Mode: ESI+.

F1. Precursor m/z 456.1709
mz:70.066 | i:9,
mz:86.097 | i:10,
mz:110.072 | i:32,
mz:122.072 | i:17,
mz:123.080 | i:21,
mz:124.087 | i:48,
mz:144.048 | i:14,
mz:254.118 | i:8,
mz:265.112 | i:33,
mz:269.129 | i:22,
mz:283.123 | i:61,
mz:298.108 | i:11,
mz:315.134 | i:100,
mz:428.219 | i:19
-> Candidate ion formulas, none certain: C22H26N5O4S+ 0.45. Small ions: 124.087 C6H10N3+, 122.072 C6H8N3+, 110.072 C5H8N3+, 86.097 C5H12N+, 70.066 C4H8N+. Often a marker: 110.072 (histidine immonium); isomers are possible. Retention 636 s.

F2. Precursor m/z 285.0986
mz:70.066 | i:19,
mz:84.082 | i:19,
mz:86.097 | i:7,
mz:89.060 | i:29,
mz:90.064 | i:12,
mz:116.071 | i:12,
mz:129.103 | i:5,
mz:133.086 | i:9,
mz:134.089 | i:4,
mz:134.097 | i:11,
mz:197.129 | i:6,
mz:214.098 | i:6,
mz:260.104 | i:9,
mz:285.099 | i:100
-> Candidate ion formulas, none certain: C14H13N4O3+ 0.40. Small ions: 134.097 C9H12N+, 133.086 C6H13O3+, 129.103 C6H13N2O+, 116.071 C5H10NO2+, 89.060 C4H9O2+, 84.082 C5H10N+, 70.066 C4H8N+. Often a marker: 133.086 (polyethylene glycol unit), 89.060 (polyethylene glycol unit), 84.082 (lysine or pipecolate immonium); isomers are possible. Retention 636 s.

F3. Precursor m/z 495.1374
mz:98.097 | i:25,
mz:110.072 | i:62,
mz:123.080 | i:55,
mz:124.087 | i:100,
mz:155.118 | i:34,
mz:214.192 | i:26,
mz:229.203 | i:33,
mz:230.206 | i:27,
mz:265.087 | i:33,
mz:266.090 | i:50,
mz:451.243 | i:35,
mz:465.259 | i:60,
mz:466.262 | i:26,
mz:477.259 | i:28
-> Small ions: 124.087 C6H10N3+, 110.072 C5H8N3+, 98.097 C6H12N+. Often a marker: 110.072 (histidine immonium); isomers are possible. Retention 636 s.

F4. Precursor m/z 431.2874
mz:70.066 | i:87 | annotation:C4H8N+,
mz:72.082 | i:40 | annotation:C4H10N+,
mz:84.082 | i:22 | annotation:C5H10N+,
mz:86.097 | i:100 | annotation:C5H12N+,
mz:116.071 | i:23 | annotation:C5H10NO2+,
mz:170.061 | i:18 | annotation:C11H8NO+,
mz:187.145 | i:58 | annotation:C9H19N2O2+,
mz:199.108 | i:29 | annotation:C9H15N2O3+,
mz:201.124 | i:43 | annotation:C9H17N2O3+,
mz:215.140 | i:32 | annotation:C10H19N2O3+,
mz:217.119 | i:65 | annotation:C9H17N2O4+,
mz:217.153 | i:18,
mz:229.119 | i:19 | annotation:C10H17N2O4+,
mz:245.114 | i:22 | annotation:C10H17N2O5+
-> Tentative composition C20H39N4O6+. Estimated probability 0.56. Retention 637 s.

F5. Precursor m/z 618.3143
mz:70.066 | i:68 | annotation:C4H8N+,
mz:72.082 | i:9 | annotation:C4H10N+,
mz:86.097 | i:29 | annotation:C5H12N+,
mz:102.056 | i:12 | annotation:C4H8NO2+,
mz:116.071 | i:42 | annotation:C5H10NO2+,
mz:136.076 | i:17 | annotation:C8H10NO+,
mz:183.150 | i:19 | annotation:C10H19N2O+,
mz:199.108 | i:17 | annotation:C9H15N2O3+,
mz:211.145 | i:27 | annotation:C11H19N2O2+,
mz:227.103 | i:100 | annotation:C10H15N2O4+,
mz:279.135 | i:37 | annotation:C14H19N2O4+,
mz:340.188 | i:26 | annotation:C16H26N3O5+,
mz:390.167 | i:37 | annotation:C19H24N3O6+,
mz:475.257 | i:9 | annotation:C24H35N4O6+
-> Tentatively CC(C)CC(NC(=O)C(CCC(=O)O)NC(=O)C1CCCN1)C(=O)N1CCCC1C(=O)NC(Cc1ccc(O)cc1)C(=O)O or a related isomer (C30H43N5O9, [M+H]+). Likely class: Polypeptides. Estimated probability 0.51. Retention 637 s.

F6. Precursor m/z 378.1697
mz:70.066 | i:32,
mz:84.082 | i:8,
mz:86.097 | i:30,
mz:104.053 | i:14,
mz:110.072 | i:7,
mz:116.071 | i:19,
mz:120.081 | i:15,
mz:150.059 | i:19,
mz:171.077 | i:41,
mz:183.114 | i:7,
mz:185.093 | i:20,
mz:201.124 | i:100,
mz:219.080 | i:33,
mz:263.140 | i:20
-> Candidate ion formulas, none certain: C15H28N3O6S+ 0.41. Small ions: 171.077 C7H11N2O3+, 120.081 C8H10N+, 116.071 C5H10NO2+, 110.072 C5H8N3+, 86.097 C5H12N+, 84.082 C5H10N+, 70.066 C4H8N+. Often a marker: 86.097 (leucine or isoleucine immonium), 70.066 (proline immonium); isomers are possible. Retention 638 s.

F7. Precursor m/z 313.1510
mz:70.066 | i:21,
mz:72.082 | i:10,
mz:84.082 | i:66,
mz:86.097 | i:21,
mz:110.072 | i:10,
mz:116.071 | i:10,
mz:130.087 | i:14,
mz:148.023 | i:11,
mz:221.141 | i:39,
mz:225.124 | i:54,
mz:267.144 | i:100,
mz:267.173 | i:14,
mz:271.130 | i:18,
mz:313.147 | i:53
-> Small ions: 130.087 C6H12NO2+, 116.071 C5H10NO2+, 110.072 C5H8N3+, 86.097 C5H12N+, 84.082 C5H10N+, 72.082 C4H10N+, 70.066 C4H8N+. Often a marker: 86.097 (leucine or isoleucine immonium), 84.082 (lysine or pipecolate immonium), 70.066 (proline immonium); isomers are possible. Retention 639 s.

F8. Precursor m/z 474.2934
mz:70.066 | i:14 | annotation:C4H8N+,
mz:72.082 | i:13 | annotation:C4H10N+,
mz:86.097 | i:72 | annotation:C5H12N+,
mz:118.087 | i:15 | annotation:C5H12NO2+,
mz:139.087 | i:27 | annotation:C7H11N2O+,
mz:157.098 | i:100 | annotation:C7H13N2O2+,
mz:157.134 | i:85 | annotation:C8H17N2O+,
mz:159.113 | i:18 | annotation:C7H15N2O2+,
mz:185.129 | i:43 | annotation:C9H17N2O2+,
mz:201.124 | i:27 | annotation:C9H17N2O3+,
mz:205.119 | i:91 | annotation:C8H17N2O4+,
mz:225.160 | i:53 | annotation:C12H21N2O2+,
mz:253.155 | i:20 | annotation:C13H21N2O3+,
mz:270.182 | i:28 | annotation:C13H24N3O3+
-> Ion C21H40N5O7+, likely [M+H]+ of C21H39N5O7; structure open. Estimated probability 0.83. Retention 640 s.

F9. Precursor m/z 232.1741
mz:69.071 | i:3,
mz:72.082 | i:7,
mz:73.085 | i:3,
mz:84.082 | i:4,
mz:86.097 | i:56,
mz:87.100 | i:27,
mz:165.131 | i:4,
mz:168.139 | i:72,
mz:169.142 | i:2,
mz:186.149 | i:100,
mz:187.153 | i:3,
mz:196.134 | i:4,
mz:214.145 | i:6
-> Small ions: 86.097 C5H12N+, 72.082 C4H10N+. Often a marker: 86.097 (leucine or isoleucine immonium); isomers are possible. Retention 640 s.

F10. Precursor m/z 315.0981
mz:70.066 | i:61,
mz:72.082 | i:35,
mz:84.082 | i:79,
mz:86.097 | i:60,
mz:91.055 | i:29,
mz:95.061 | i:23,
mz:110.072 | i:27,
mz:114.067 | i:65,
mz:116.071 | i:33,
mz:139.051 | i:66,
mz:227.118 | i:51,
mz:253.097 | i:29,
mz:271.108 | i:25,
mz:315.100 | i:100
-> Small ions: 139.051 C6H7N2O2+, 116.071 C5H10NO2+, 114.067 C4H8N3O+, 110.072 C5H8N3+, 95.061 C5H7N2+, 91.055 C7H7+, 86.097 C5H12N+, 84.082 C5H10N+, 72.082 C4H10N+, 70.066 C4H8N+. Often a marker: 110.072 (histidine immonium), 91.055 (benzyl or tropylium), 86.097 (leucine or isoleucine immonium); isomers are possible. Retention 640 s.

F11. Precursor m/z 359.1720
mz:70.066 | i:31 | annotation:C4H8N+,
mz:84.082 | i:16 | annotation:C5H10N+,
mz:85.040 | i:12 | annotation:C3H5N2O+,
mz:86.097 | i:83 | annotation:C5H12N+,
mz:116.071 | i:100 | annotation:C5H10NO2+,
mz:132.081 | i:35 | annotation:C9H10N+,
mz:155.118 | i:11 | annotation:C8H15N2O+,
mz:183.114 | i:18 | annotation:C9H15N2O2+,
mz:187.087 | i:31 | annotation:C11H11N2O+,
mz:200.140 | i:89 | annotation:C9H18N3O2+,
mz:216.114 | i:47 | annotation:C12H14N3O+,
mz:228.135 | i:10 | annotation:C10H18N3O3+,
mz:244.109 | i:23 | annotation:C13H14N3O2+,
mz:284.093 | i:10 | annotation:C16H14NO4+
-> Tentatively NCC(=O)NC(Cc1c[nH]c2ccccc12)C(=O)N1CCCC1C(=O)O or a related isomer (C18H22N4O4, [M+H]+). Likely class: Carboxylic acids and derivatives. Estimated probability 0.52. Retention 641 s.
Possible structures for C18H22N4O4 [M+H]+ (probability): NCC(=O)NC(Cc1c[nH]c2ccccc12)C(=O)N1CCCC1C(=O)O: 35% | other: 65%

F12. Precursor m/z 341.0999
mz:70.066 | i:6,
mz:84.082 | i:7,
mz:85.029 | i:3,
mz:86.097 | i:7,
mz:110.072 | i:3,
mz:116.071 | i:4,
mz:120.045 | i:7 | annotation:C7H6NO+,
mz:176.057 | i:28 | annotation:C7H6N5O+,
mz:267.100 | i:5 | annotation:C13H11N6O+,
mz:269.116 | i:7 | annotation:C13H13N6O+,
mz:295.095 | i:63 | annotation:C14H11N6O2+,
mz:313.105 | i:100 | annotation:C14H13N6O3+,
mz:323.208 | i:5,
mz:341.100 | i:16 | annotation:C15H13N6O4+ (precursor)
-> Tentatively Nc1nc2ncc(CN(C=O)c3ccc(C(=O)O)cc3)nc2c(=O)[nH]1 (C15H12N6O4, [M+H]+). Estimated probability 0.54. Retention 641 s.
Possible structures for C15H12N6O4 [M+H]+ (probability): Nc1nc2ncc(CN(C=O)c3ccc(C(=O)O)cc3)nc2c(=O)[nH]1: 54% | Nc1nc2ncc(CNc3ccc(C(=O)C(=O)O)cc3)nc2c(=O)[nH]1: 5% | other: 41%

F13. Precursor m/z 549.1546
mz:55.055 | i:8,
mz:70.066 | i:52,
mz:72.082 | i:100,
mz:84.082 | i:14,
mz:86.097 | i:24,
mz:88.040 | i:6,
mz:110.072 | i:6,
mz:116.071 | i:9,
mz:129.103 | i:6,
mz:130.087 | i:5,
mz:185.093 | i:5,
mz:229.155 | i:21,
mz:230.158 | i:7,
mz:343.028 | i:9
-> Candidate ion formulas, none certain: C25H29N2O10S+ 0.14. Small ions: 129.103 C6H13N2O+, 116.071 C5H10NO2+, 110.072 C5H8N3+, 88.040 C3H6NO2+, 86.097 C5H12N+, 84.082 C5H10N+, 72.082 C4H10N+, 70.066 C4H8N+. Often a marker: 86.097 (leucine or isoleucine immonium), 70.066 (proline immonium); isomers are possible. Retention 642 s.

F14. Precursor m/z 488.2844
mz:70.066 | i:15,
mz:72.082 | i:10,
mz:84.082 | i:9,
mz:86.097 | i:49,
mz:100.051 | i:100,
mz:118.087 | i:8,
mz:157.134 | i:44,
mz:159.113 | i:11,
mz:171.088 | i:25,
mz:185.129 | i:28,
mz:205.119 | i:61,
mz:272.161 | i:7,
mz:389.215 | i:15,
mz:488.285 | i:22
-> Small ions: 171.088 C6H11N4O2+, 118.087 C5H12NO2+, 100.051 C3H6N3O+, 86.097 C5H12N+, 84.082 C5H10N+, 72.082 C4H10N+, 70.066 C4H8N+. Often a marker: 86.097 (leucine or isoleucine immonium), 70.066 (proline immonium); isomers are possible. Retention 642 s.

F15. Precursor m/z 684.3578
mz:70.066 | i:31 | annotation:C4H8N+,
mz:74.061 | i:8 | annotation:C3H8NO+,
mz:116.071 | i:16 | annotation:C5H10NO2+,
mz:144.066 | i:8 | annotation:C6H10NO3+,
mz:209.093 | i:12 | annotation:C10H13N2O3+,
mz:212.104 | i:13 | annotation:C9H14N3O3+,
mz:213.124 | i:100 | annotation:C10H17N2O3+,
mz:226.119 | i:7 | annotation:C10H16N3O3+,
mz:227.103 | i:12 | annotation:C10H15N2O4+,
mz:230.114 | i:28 | annotation:C9H16N3O4+,
mz:244.130 | i:10 | annotation:C10H18N3O4+,
mz:262.140 | i:5 | annotation:C10H20N3O5+,
mz:337.152 | i:23,
mz:355.162 | i:9
-> Ion C30H50N7O11+, likely [M+H]+ of C30H49N7O11; structure open. Estimated probability 0.89. Retention 642 s.
Possible structures for C30H49N7O11 [M+H]+ (probability): CC(=O)NC(C(=O)NC(C(=O)NC(CCC(N)=O)C(=O)NC(C(=O)N1CCCC1C(=O)N1CCCC1C(=O)O)C(C)C)C(C)O)C(C)O (in silico): 20% | other: 80%

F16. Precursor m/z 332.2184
mz:70.066 | i:15 | annotation:C4H8N+,
mz:72.082 | i:8 | annotation:C4H10N+,
mz:84.082 | i:18 | annotation:C5H10N+,
mz:86.097 | i:36 | annotation:C5H12N+,
mz:110.072 | i:6 | annotation:C5H8N3+,
mz:116.071 | i:9 | annotation:C5H10NO2+,
mz:120.081 | i:5 | annotation:C8H10N+,
mz:129.103 | i:5 | annotation:C6H13N2O+,
mz:132.102 | i:7 | annotation:C6H14NO2+,
mz:151.112 | i:5 | annotation:C10H15O+,
mz:173.129 | i:100 | annotation:C8H17N2O2+,
mz:182.094 | i:15 | annotation:C8H12N3O2+,
mz:201.124 | i:17 | annotation:C9H17N2O3+,
mz:314.151 | i:5
-> Tentatively Ser-Ile-Leu, CCC(C)C(NC(=O)C(N)CO)C(=O)NC(CC(C)C)C(=O)O or a related isomer (C15H29N3O5, [M+H]+). Likely class: Carboxylic acids and derivatives. Estimated probability 0.51. Retention 643 s.

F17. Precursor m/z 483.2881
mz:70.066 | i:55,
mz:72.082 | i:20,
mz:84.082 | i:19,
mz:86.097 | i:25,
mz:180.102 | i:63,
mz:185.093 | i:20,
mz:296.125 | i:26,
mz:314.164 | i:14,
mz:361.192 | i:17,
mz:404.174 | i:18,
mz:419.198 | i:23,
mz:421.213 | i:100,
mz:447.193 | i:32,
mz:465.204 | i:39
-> Small ions: 86.097 C5H12N+, 84.082 C5H10N+, 72.082 C4H10N+, 70.066 C4H8N+. Often a marker: 86.097 (leucine or isoleucine immonium), 84.082 (lysine or pipecolate immonium), 70.066 (proline immonium); isomers are possible. Retention 643 s.

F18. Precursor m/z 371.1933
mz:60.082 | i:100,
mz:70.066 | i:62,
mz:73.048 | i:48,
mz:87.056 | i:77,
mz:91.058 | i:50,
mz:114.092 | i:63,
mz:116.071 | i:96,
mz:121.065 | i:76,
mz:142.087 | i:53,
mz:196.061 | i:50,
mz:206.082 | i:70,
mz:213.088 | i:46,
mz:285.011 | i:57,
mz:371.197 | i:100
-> Candidate ion formulas, none certain: C16H27N4O6+ 0.88. If right, neutral C16H26N4O6, [M+H]+. If C16H27N4O6+: fragment formulas: 213.088 C9H13N2O4+, 206.082 C11H12NO3+, 196.061 C9H10NO4+, 142.087 C7H12NO2+, 121.065 C8H9O+, 116.071 C5H10NO2+, 114.092 C6H12NO+, 87.056 C3H7N2O+, 70.066 C4H8N+, 60.082 C3H10N+. Retention 644 s.

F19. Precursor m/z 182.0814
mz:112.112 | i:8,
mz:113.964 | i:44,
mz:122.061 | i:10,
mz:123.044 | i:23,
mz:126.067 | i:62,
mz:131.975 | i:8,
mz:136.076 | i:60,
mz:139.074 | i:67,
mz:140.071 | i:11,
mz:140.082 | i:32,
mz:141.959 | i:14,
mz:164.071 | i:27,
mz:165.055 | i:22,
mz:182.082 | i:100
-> Ion C9H12NO3+, likely [M+H]+ of C9H11NO3; structure open. Retention 644 s.

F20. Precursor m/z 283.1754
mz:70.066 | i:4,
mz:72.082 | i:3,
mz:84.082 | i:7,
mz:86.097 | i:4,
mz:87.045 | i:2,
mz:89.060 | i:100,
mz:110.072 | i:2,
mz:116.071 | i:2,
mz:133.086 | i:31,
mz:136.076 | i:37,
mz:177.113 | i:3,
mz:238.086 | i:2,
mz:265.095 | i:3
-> Small ions: 136.076 C8H10NO+, 133.086 C6H13O3+, 89.060 C4H9O2+, 84.082 C5H10N+. Often a marker: 136.076 (tyrosine immonium), 133.086 (polyethylene glycol unit), 89.060 (polyethylene glycol unit); isomers are possible. Retention 644 s.

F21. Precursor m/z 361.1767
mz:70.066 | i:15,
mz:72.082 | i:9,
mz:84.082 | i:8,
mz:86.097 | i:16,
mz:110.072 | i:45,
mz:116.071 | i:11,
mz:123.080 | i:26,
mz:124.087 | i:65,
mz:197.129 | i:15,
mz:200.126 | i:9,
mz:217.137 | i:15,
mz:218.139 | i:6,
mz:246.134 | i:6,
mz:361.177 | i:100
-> Small ions: 124.087 C6H10N3+, 116.071 C5H10NO2+, 110.072 C5H8N3+, 86.097 C5H12N+, 84.082 C5H10N+, 72.082 C4H10N+, 70.066 C4H8N+. Often a marker: 110.072 (histidine immonium), 86.097 (leucine or isoleucine immonium), 70.066 (proline immonium); isomers are possible. Retention 644 s.

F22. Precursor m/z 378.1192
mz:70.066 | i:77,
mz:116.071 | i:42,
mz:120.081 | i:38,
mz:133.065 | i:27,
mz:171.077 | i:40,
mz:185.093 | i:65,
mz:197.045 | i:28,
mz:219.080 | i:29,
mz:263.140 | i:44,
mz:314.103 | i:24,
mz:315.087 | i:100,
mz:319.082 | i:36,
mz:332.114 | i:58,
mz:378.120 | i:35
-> Mass differences fit CH2O2 to 332.114, CH2O2 + H2O to 314.103. Small ions: 171.077 C7H11N2O3+, 120.081 C8H10N+, 116.071 C5H10NO2+, 70.066 C4H8N+. Often a marker: 120.081 (phenylalanine immonium), 70.066 (proline immonium); isomers are possible. Retention 645 s.

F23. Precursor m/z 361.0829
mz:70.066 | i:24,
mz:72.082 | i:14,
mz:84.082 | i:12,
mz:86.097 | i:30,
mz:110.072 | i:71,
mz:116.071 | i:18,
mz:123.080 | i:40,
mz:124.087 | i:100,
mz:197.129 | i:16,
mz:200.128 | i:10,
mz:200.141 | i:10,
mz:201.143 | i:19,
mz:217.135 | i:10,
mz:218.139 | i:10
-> Small ions: 124.087 C6H10N3+, 116.071 C5H10NO2+, 110.072 C5H8N3+, 86.097 C5H12N+, 84.082 C5H10N+, 72.082 C4H10N+, 70.066 C4H8N+. Often a marker: 110.072 (histidine immonium), 86.097 (leucine or isoleucine immonium), 70.066 (proline immonium); isomers are possible. Retention 645 s.

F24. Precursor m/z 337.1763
mz:60.057 | i:44,
mz:70.066 | i:50 | annotation:C4H8N+,
mz:84.082 | i:62 | annotation:C5H10N+,
mz:86.097 | i:44 | annotation:C5H12N+,
mz:116.071 | i:44 | annotation:C5H10NO2+,
mz:127.087 | i:31 | annotation:C6H11N2O+,
mz:159.117 | i:34 | annotation:C12H15+,
mz:178.123 | i:83 | annotation:C11H16NO+,
mz:186.128 | i:85 | annotation:C13H16N+,
mz:203.155 | i:45 | annotation:C13H19N2+,
mz:232.134 | i:60 | annotation:C14H18NO2+,
mz:234.125 | i:52,
mz:249.160 | i:48 | annotation:C14H21N2O2+,
mz:291.171 | i:100 | annotation:C16H23N2O3+
-> Ion C17H25N2O5+, likely [M+H]+ of C17H24N2O5; structure open. This scan alone may not settle the call. Estimated probability 0.77. Retention 646 s.

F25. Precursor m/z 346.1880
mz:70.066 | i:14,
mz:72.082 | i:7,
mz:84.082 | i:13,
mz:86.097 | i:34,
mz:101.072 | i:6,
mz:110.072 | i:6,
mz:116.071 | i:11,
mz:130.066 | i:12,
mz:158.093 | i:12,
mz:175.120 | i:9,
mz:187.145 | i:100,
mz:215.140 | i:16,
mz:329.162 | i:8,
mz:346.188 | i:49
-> Candidate ion formulas, none certain: C17H24N5O3+ 0.87. If right, neutral C17H23N5O3, [M+H]+. If C17H24N5O3+: peaks explained: 329.162 C17H21N4O3+, 215.140 C10H19N2O3+, 187.145 C9H19N2O2+, 175.120 C6H15N4O2+, 158.093 C6H12N3O2+, 130.066 C9H8N+, 116.071 C5H10NO2+, 110.072 C5H8N3+, 101.072 C4H9N2O+, 86.097 C5H12N+, 84.082 C5H10N+, 72.082 C4H10N+, 70.066 C4H8N+. Retention 646 s.

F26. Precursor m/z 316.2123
mz:60.082 | i:10 | annotation:C3H10N+,
mz:70.066 | i:18 | annotation:C4H8N+,
mz:72.082 | i:12 | annotation:C4H10N+,
mz:84.082 | i:24 | annotation:C5H10N+,
mz:85.029 | i:14 | annotation:C4H5O2+,
mz:86.097 | i:50 | annotation:C5H12N+,
mz:109.102 | i:100 | annotation:C8H13+,
mz:114.067 | i:10,
mz:116.071 | i:13 | annotation:C5H10NO2+,
mz:137.097 | i:19 | annotation:C9H13O+,
mz:155.107 | i:32 | annotation:C9H15O2+,
mz:157.134 | i:51,
mz:185.129 | i:12,
mz:316.209 | i:50
-> A weak lead: CAR 9:1;O, C16H29NO5, [M+H]+. Estimated probability 0.60. Retention 647 s.

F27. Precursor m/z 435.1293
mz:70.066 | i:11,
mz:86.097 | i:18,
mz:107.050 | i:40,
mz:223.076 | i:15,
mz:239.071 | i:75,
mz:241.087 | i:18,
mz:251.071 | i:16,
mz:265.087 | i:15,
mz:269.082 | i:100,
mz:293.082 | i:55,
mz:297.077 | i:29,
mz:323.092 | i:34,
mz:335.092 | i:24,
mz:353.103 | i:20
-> Small ions: 107.050 C7H7O+, 86.097 C5H12N+, 70.066 C4H8N+. Often a marker: 86.097 (leucine or isoleucine immonium); isomers are possible. Retention 647 s.

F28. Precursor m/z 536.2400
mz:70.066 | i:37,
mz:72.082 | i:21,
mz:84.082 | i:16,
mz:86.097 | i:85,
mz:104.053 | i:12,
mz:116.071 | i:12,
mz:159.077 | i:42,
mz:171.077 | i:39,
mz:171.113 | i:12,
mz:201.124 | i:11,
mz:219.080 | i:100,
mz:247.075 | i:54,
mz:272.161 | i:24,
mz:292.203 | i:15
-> Candidate ion formulas, none certain: C29H34N3O7+ 0.32. Small ions: 171.077 C7H11N2O3+, 159.077 C6H11N2O3+, 116.071 C5H10NO2+, 86.097 C5H12N+, 84.082 C5H10N+, 72.082 C4H10N+, 70.066 C4H8N+. Often a marker: 86.097 (leucine or isoleucine immonium), 84.082 (lysine or pipecolate immonium), 70.066 (proline immonium); isomers are possible. Retention 647 s.

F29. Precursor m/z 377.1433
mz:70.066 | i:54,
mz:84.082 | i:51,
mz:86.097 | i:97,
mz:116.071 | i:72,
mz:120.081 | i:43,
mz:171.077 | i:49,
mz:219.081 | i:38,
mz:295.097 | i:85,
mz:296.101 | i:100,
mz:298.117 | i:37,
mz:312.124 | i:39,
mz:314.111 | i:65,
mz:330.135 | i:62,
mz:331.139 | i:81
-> Tentative composition C19H22NO7+. What was isolated is the M+1 isotope of that ion. Estimated probability 0.90. Retention 648 s.

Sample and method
Sample origin: Mus musculus
MS platform: Q-Exactive
Preparation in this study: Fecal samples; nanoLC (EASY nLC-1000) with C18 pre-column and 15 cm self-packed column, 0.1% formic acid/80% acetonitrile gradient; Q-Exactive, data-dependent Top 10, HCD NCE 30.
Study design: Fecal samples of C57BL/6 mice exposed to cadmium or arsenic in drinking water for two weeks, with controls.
Time: 2 weeks exposure
Medium: drinking water
Material: feces
Strain: C57BL/6
Method: nanoLC Q-Exactive positive DDA
Study: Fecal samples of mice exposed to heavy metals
